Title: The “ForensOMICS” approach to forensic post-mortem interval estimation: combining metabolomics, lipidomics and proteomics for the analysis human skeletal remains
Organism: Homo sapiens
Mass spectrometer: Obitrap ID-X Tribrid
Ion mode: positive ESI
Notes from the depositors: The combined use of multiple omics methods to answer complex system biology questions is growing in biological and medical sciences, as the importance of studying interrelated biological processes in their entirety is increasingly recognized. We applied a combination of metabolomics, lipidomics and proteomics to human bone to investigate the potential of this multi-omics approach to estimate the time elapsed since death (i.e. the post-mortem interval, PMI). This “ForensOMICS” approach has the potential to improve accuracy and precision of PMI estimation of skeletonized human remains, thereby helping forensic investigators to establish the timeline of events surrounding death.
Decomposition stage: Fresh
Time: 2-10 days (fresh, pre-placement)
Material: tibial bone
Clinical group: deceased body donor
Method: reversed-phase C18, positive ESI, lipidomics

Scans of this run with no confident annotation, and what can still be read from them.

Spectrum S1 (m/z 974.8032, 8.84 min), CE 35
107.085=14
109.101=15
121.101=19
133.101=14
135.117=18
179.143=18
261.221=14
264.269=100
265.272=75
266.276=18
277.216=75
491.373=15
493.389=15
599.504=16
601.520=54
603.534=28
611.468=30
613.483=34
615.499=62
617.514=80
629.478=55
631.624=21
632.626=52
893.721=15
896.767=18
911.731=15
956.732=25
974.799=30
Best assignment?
Small ions: 135.117 C10H15+, 133.101 C10H13+, 121.101 C9H13+, 109.101 C8H13+, 107.085 C8H11+. No confident formula. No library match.

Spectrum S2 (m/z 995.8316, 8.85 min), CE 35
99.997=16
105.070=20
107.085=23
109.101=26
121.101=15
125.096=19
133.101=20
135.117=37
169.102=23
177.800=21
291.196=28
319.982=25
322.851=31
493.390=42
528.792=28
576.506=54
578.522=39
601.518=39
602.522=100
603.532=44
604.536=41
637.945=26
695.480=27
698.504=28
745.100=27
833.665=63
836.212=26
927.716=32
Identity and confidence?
Small ions: 169.102 C13H13+, 135.117 C10H15+, 133.101 C10H13+, 125.096 C8H13O+, 121.101 C9H13+, 109.101 C8H13+, 107.085 C8H11+, 105.070 C8H9+. No confident formula. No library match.

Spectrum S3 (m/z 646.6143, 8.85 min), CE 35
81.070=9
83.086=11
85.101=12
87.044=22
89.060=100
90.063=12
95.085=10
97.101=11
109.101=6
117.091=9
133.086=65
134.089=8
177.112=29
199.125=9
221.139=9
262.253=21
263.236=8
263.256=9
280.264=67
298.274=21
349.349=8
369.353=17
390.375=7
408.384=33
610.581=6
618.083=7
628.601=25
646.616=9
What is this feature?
Best ion formula, uncertain: C42H80NO3+. The spectrum may be mixed.
Assigned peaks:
646.616 precursor
628.601 C42H78NO2+ (H2O lost)
408.384 C26H50NO2+
298.274 C18H36NO2+
280.264 C18H34NO+
263.236 C18H31O+
262.253 C18H32N+
117.091 C6H13O2+
109.101 C8H13+
97.101 C7H13+
95.085 C7H11+
87.044 C4H7O2+
85.101 C6H13+
83.086 C6H11+
81.070 C6H9+

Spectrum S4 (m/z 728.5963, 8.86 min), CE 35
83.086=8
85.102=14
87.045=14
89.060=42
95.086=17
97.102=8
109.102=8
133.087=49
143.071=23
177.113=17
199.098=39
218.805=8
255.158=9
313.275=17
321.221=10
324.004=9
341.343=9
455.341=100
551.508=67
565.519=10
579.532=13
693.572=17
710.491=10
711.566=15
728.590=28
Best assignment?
Best ion formula, uncertain: C42H80NO8+. The selected precursor is its M+2 isotope peak.

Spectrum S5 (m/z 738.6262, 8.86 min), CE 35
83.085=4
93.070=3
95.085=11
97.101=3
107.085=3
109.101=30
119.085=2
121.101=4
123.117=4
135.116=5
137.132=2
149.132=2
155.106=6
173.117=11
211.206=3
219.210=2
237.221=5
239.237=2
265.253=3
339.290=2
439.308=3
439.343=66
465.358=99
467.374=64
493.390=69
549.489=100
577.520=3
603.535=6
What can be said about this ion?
[M+NH4]+ of C44H80O7; a weak lead is CCCCCC=CCC=CCCCCCCCC(=O)OCC(CO)COC(=O)CCCC(=O)OC(CCCCCCCC)CCCCCCCC or something close to it.
Assigned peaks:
603.535 C39H71O4+ (C5H13NO3 lost)
549.489 C35H65O4+ (C9H19NO3 lost)
493.390 C30H53O5+
467.374 C28H51O5+
465.358 C28H49O5+
439.343 C26H47O5+
237.221 C16H29O+
173.117 C9H17O3+
155.106 C9H15O2+
135.116 C10H15+
123.117 C9H15+
121.101 C9H13+
109.101 C8H13+
95.085 C7H11+
83.085 C6H11+

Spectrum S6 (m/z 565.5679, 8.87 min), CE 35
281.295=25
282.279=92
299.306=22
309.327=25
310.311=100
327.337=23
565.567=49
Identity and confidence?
Likely N-[2-(hexadecanoylamino)ethyl]octadecanamide, CCCCCCCCCCCCCCCCCC(=O)NCCNC(=O)CCCCCCCCCCCCCCC or a close isomer (C36H72N2O2, [M+H]+). Likely class: Fatty Acyls.
Assigned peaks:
565.567 precursor
327.337 C20H43N2O+
310.311 C20H40NO+
309.327 C20H41N2+
299.306 C18H39N2O+
282.279 C18H36NO+
281.295 C18H37N2+
Structure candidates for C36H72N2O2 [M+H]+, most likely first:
0.73 N-[2-(hexadecanoylamino)ethyl]octadecanamide, CCCCCCCCCCCCCCCCCC(=O)NCCNC(=O)CCCCCCCCCCCCCCC
0.27 something else

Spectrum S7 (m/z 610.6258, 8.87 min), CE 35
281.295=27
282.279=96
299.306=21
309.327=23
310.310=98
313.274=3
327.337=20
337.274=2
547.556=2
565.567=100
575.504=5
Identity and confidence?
Precursor loses C2H7N to 565.567. Candidate ion formulas, none certain: C38H80N3O2+ 0.83. Top candidate: [M+H]+ of C38H79N3O2. Under C38H80N3O2+: fragments: 565.567 C36H73N2O2+, 327.337 C20H43N2O+, 310.310 C20H40NO+, 309.327 C20H41N2+, 299.306 C18H39N2O+, 282.279 C18H36NO+, 281.295 C18H37N2+. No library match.

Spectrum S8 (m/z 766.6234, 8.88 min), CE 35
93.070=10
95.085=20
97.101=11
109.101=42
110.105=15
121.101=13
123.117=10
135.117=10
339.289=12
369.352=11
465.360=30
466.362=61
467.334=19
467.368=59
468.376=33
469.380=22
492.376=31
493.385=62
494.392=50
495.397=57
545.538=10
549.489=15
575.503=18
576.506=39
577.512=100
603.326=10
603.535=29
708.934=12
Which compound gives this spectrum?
Small ions: 135.117 C10H15+, 123.117 C9H15+, 121.101 C9H13+, 109.101 C8H13+, 97.101 C7H13+, 95.085 C7H11+, 93.070 C7H9+. No confident formula. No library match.

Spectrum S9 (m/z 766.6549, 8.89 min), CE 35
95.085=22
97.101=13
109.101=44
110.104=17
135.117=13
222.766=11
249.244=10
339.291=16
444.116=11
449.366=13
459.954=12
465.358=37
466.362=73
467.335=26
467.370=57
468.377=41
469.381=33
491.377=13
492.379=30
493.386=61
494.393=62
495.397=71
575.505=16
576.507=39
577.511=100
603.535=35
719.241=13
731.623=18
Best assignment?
Best ion formula, uncertain: C46H88NO7+.

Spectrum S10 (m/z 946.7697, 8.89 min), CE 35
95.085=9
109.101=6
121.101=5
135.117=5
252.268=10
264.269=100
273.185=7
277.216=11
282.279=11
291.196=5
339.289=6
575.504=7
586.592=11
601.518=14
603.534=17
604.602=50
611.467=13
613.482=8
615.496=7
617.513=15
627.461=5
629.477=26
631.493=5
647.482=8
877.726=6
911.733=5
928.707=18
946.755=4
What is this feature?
Small ions: 121.101 C9H13+, 109.101 C8H13+, 95.085 C7H11+. No confident formula. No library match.

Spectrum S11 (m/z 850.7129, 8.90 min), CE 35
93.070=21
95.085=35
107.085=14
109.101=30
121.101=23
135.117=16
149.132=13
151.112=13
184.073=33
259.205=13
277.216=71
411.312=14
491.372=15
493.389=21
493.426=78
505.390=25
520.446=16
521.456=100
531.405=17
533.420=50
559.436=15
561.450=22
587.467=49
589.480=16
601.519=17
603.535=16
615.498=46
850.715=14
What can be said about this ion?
Small ions: 151.112 C10H15O+, 149.132 C11H17+, 135.117 C10H15+, 121.101 C9H13+, 109.101 C8H13+, 107.085 C8H11+, 95.085 C7H11+, 93.070 C7H9+. No confident formula. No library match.

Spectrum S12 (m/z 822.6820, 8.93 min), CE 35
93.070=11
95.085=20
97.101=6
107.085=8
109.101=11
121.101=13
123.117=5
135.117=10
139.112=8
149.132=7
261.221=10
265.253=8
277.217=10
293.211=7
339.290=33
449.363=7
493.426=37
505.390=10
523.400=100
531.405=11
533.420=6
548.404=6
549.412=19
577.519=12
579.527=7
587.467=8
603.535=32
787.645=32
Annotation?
Best ion formula, uncertain: C49H92NO8+.
Assigned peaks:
787.645 C49H87O7+ (H2O + NH3 lost)
603.535 C39H71O4+
577.519 C37H69O4+
533.420 C33H57O5+
523.400 C31H55O6+
505.390 C31H53O5+
493.426 C31H57O4+
449.363 C28H49O4+
339.290 C21H39O3+
293.211 C18H29O3+
277.217 C18H29O2+
265.253 C18H33O+
261.221 C18H29O+
149.132 C11H17+
139.112 C9H15O+
135.117 C10H15+
123.117 C9H15+
121.101 C9H13+
109.101 C8H13+
107.085 C8H11+
97.101 C7H13+
95.085 C7H11+
93.070 C7H9+

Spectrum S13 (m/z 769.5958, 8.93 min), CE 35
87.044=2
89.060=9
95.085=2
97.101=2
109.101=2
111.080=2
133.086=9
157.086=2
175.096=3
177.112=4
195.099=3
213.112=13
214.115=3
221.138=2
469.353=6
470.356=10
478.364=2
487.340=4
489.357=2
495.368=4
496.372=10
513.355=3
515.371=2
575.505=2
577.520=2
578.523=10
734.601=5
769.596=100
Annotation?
Best ion formula, uncertain: C46H82NaO7+. The spectrum may be mixed.
Assigned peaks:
769.596 precursor
577.520 C37H69O4+ (C9H13NaO3 lost)
575.505 C37H67O4+ (C9H15NaO3 lost)
513.355 C30H50NaO5+
495.368 C29H51O6+
469.353 C27H49O6+
213.112 C11H17O4+
195.099 C9H16NaO3+
175.096 C8H15O4+
157.086 C8H13O3+
111.080 C7H11O+
109.101 C8H13+
97.101 C7H13+
95.085 C7H11+
87.044 C4H7O2+

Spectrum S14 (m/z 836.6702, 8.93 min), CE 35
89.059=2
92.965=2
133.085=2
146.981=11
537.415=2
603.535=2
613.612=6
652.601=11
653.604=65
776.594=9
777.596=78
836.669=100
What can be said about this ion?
The ion is C47H93N2NaO6P+. Likely class: Sphingolipids. The selected precursor is its M+1 isotope peak.

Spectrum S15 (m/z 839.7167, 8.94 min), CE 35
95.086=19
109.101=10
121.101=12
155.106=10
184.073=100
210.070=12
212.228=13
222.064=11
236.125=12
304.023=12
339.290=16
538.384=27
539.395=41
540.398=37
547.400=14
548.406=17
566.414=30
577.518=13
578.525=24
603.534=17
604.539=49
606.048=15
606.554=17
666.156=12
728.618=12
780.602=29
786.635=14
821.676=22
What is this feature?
Small ions: 155.106 C9H15O2+, 121.101 C9H13+, 109.101 C8H13+, 95.086 C7H11+. No confident formula. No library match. The spectrum may be mixed.

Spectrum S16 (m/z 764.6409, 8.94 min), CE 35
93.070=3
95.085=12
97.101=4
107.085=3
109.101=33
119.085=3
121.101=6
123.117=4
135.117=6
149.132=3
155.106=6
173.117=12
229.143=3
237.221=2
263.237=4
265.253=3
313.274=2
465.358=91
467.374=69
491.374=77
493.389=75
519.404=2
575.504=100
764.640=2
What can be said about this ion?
C46H86NO7+; most likely C46H82O7 as [M+NH4]+. No structure assigned. Likely class: Glycerolipids.
Assigned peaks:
764.640 precursor
575.504 C37H67O4+ (C9H19NO3 lost)
493.389 C30H53O5+
491.374 C30H51O5+
467.374 C28H51O5+
465.358 C28H49O5+
173.117 C9H17O3+
155.106 C9H15O2+
135.117 C10H15+
121.101 C9H13+
109.101 C8H13+
95.085 C7H11+

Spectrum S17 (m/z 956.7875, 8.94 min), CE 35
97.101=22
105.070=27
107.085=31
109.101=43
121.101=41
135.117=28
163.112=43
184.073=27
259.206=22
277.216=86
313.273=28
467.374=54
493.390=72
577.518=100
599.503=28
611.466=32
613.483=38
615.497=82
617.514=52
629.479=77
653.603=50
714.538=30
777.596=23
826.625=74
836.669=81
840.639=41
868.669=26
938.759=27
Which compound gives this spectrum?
Small ions: 163.112 C11H15O+, 135.117 C10H15+, 121.101 C9H13+, 109.101 C8H13+, 107.085 C8H11+, 105.070 C8H9+, 97.101 C7H13+. No confident formula. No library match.

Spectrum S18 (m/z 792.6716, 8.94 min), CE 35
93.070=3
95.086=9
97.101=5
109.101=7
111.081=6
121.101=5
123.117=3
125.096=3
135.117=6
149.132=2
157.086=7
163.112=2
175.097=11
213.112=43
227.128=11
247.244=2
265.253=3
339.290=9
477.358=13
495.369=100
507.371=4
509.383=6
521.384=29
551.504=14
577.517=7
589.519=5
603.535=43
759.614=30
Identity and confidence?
Best ion formula, uncertain: C48H90NO7+.
Assigned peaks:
603.535 C39H71O4+ (C9H19NO3 lost)
589.519 C38H69O4+
577.517 C37H69O4+
551.504 C35H67O4+
521.384 C31H53O6+
509.383 C30H53O6+
495.369 C29H51O6+
477.358 C29H49O5+
339.290 C21H39O3+
227.128 C12H19O4+
213.112 C11H17O4+
175.097 C8H15O4+
157.086 C8H13O3+
135.117 C10H15+
121.101 C9H13+
111.081 C7H11O+
109.101 C8H13+
97.101 C7H13+
95.086 C7H11+

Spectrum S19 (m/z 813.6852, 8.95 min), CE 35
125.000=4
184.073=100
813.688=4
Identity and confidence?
Likely the lipid SM 42:2;O2 (C47H93N2O6P, [M+H]+).
Assigned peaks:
813.688 precursor
184.073 C5H15NO4P+
125.000 C2H6O4P+
